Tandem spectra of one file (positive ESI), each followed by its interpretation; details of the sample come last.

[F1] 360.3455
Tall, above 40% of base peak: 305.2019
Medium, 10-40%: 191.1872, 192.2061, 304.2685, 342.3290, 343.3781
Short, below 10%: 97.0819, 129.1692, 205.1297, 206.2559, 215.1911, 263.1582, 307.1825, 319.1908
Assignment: Ion formula probably C21H46NO3+. Much of the strong signal is not assigned to this ion. Elutes at 30.1 min.

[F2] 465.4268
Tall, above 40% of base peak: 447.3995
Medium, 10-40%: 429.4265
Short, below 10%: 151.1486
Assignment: The ion is C30H57O3+. A better scan would help confirm this. Much of the strong signal is not assigned to this ion. Elutes at 30.1 min.

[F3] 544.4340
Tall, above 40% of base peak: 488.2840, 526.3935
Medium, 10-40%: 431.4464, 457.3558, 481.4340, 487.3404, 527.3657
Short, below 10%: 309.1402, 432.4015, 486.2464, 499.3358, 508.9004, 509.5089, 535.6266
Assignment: Ion formula probably C34H58NO4+. A better scan would help confirm this. Much of the strong signal is not assigned to this ion. Elutes at 30.2 min.

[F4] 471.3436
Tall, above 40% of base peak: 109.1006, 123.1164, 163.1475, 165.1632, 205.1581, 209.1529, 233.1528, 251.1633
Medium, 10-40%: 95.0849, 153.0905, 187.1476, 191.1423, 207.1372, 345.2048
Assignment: C30H47O4+; most likely C30H46O4 as [M+H]+. No structure assigned. Elutes at 30.3 min.
Assigned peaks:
- 345.2048: C21H29O4+
- 251.1633: C15H23O3+
- 233.1528: C15H21O2+
- 209.1529: C13H21O2+
- 207.1372: C13H19O2+
- 205.1581: C14H21O+
- 191.1423: C13H19O+
- 187.1476: C14H19+
- 165.1632: C12H21+
- 163.1475: C12H19+
- 153.0905: C9H13O2+
- 123.1164: C9H15+
- 109.1006: C8H13+
- 95.0849: C7H11+

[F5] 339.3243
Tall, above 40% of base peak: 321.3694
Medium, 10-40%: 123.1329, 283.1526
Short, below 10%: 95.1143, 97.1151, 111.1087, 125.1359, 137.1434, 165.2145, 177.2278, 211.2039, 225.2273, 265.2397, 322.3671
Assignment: The ion is C22H43O2+. A better scan would help confirm this. Much of the strong signal is not assigned to this ion. Elutes at 30.4 min.

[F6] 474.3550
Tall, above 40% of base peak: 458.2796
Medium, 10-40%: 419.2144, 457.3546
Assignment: Ion formula probably C29H48NO4+. Much of the strong signal is not assigned to this ion. Elutes at 30.4 min.

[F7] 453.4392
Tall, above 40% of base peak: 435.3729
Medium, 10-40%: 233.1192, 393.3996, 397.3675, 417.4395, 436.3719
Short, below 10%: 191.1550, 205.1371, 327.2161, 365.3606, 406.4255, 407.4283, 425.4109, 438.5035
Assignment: The ion is C28H57N2O2+. A better scan would help confirm this. Elutes at 30.6 min.

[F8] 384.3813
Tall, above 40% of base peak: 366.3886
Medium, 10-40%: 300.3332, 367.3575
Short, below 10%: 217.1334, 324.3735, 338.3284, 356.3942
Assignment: Ion formula probably C24H50NO2+. Elutes at 30.6 min.

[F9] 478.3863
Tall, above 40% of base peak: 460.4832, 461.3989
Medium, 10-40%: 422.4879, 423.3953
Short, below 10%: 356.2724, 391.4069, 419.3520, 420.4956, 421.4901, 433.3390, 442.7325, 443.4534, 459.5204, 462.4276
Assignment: Ion formula probably C29H52NO4+. A better scan would help confirm this. Much of the strong signal is not assigned to this ion. Elutes at 30.9 min.

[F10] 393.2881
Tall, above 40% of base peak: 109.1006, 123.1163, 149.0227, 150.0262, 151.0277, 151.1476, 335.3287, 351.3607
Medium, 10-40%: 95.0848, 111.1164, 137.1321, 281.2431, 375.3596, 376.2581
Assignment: Small ions: 151.1476 C11H19+, 137.1321 C10H17+, 123.1163 C9H15+, 111.1164 C8H15+, 109.1006 C8H13+, 95.0848 C7H11+. Elutes at 31.0 min.

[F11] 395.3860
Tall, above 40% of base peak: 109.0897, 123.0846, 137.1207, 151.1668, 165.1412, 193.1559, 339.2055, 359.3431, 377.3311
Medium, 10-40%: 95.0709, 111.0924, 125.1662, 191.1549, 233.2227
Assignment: The ion is C26H51O2+. A better scan would help confirm this. Much of the strong signal is not assigned to this ion. Elutes at 31.2 min.

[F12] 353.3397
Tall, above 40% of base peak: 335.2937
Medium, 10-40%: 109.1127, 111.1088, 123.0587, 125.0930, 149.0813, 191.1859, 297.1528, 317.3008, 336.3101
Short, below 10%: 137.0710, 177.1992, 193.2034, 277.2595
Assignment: The ion is C23H45O2+. A better scan would help confirm this. Much of the strong signal is not assigned to this ion. Elutes at 31.5 min.

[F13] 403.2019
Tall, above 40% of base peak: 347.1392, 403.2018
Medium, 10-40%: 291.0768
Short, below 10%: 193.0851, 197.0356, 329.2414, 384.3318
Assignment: Ion formula probably C23H32O4P+. Elutes at 31.5 min.
Candidates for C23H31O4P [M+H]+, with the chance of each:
- Cc1cc2c(c(C(C)(C)C)c1)OP(=O)(O)Oc1c(cc(C)cc1C(C)(C)C)C2 (0.24)
- other (0.76)
Assigned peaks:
- 403.2018: C23H32O4P+ precursor
- 347.1392: C19H24O4P+ (C4H8 lost)
- 291.0768: C15H16O4P+
- 197.0356: C9H10O3P+

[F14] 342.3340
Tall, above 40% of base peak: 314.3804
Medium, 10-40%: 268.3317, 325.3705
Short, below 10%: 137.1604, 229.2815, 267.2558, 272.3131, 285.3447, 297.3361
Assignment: Ion formula probably C21H44NO2+. A better scan would help confirm this. Elutes at 31.6 min.

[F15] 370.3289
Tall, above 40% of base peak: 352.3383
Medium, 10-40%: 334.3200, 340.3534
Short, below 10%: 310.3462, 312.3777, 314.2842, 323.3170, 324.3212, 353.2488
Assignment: Ion formula probably C22H44NO3+. Much of the strong signal is not assigned to this ion. Elutes at 31.6 min.

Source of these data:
Species: Homo sapiens
Mass spectrometer: LTQ Orbitrap Velos
Study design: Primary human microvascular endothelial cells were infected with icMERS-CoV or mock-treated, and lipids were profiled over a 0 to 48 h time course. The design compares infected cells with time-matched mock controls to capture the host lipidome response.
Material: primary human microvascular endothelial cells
Extract: MPLEx chloroform phase (lipids)
Time: 48 h
Treatment: mock infection
Method: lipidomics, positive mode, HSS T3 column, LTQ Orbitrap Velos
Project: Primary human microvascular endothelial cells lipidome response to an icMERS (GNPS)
Tags: omics, lipidomics, MERS-CoV
MassIVE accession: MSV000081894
